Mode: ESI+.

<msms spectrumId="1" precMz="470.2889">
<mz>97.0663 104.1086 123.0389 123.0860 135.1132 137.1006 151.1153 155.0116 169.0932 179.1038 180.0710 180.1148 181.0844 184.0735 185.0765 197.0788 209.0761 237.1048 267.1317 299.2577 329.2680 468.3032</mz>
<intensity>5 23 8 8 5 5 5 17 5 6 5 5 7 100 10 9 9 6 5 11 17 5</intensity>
<assignment>"C6H9O+" "" "" "" "" "" "" "C3H8O5P+" "" "" "" "" "" "C5H15NO4P+" "" "" "" "" "" "" "" ""</assignment>
</msms>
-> Best ion formula, uncertain: C21H45NO8P+. Retention time: 357 s.

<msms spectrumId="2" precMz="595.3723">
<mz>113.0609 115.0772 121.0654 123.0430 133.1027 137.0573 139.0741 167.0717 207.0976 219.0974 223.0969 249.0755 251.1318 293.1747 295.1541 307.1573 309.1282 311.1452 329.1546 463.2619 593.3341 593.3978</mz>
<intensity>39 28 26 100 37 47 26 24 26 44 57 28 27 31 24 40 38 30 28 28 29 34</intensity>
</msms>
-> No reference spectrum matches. No confident formula. By mass alone: 133.1027 C10H13+, 113.0609 C6H9O2+. Retention time: 416 s.

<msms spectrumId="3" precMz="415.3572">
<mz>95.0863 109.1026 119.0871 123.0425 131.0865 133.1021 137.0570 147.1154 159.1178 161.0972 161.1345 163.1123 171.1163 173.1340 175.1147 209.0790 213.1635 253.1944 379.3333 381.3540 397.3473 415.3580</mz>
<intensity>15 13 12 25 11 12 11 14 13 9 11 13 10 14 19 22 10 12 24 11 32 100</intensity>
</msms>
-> Ion formula C28H47O2+; adduct and structure open. Retention time: 540 s.

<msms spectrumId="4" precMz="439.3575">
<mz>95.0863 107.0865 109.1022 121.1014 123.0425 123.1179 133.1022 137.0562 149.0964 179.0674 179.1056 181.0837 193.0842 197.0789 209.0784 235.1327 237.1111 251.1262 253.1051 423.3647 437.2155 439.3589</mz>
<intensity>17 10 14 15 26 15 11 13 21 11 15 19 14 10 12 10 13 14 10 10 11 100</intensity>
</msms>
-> Best ion formula, uncertain: C30H47O2+. Retention time: 541 s.

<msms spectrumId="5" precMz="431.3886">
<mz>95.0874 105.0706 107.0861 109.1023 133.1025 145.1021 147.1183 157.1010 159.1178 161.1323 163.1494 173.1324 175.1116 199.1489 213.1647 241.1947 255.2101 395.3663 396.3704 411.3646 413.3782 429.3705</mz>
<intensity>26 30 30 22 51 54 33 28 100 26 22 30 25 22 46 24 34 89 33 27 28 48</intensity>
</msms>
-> C29H51O2+; most likely C29H50O2 as [M+H]+. No structure assigned. Retention time: 552 s.

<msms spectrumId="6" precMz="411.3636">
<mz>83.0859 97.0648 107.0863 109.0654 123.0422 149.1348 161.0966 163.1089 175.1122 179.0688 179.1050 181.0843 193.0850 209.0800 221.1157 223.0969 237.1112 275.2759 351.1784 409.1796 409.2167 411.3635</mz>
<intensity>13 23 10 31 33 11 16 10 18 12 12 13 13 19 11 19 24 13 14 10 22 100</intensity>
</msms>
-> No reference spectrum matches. No confident formula. By mass alone: 107.0863 C8H11+, 83.0859 C6H11+. Retention time: 623 s.

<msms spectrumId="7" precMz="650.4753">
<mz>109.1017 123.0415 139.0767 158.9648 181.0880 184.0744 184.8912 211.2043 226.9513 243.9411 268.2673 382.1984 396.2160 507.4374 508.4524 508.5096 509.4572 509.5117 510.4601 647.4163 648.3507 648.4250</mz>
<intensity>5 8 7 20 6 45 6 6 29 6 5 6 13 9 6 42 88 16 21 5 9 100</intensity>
<assignment>"C8H13+" "" "C8H11O2+" "" "" "C5H15NO4P+" "" "" "" "" "" "" "C17H35NO7P+" "" "C28H63NO4P+" "C33H66NO2+" "C32H61O4+" "" "" "" "" ""</assignment>
</msms>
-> Ion formula C34H69NO8P+; adduct and structure open. Class: Glycerophospholipids. Retention time: 730 s.

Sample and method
Organism or sample type: Ceratotherium simum simum
MS platform: maXis
Preparation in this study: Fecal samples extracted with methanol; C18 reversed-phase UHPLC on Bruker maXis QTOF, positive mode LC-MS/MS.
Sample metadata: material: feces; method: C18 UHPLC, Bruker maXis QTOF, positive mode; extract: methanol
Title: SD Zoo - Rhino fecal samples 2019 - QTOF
Keywords: rhino, transition, fecal metabolome
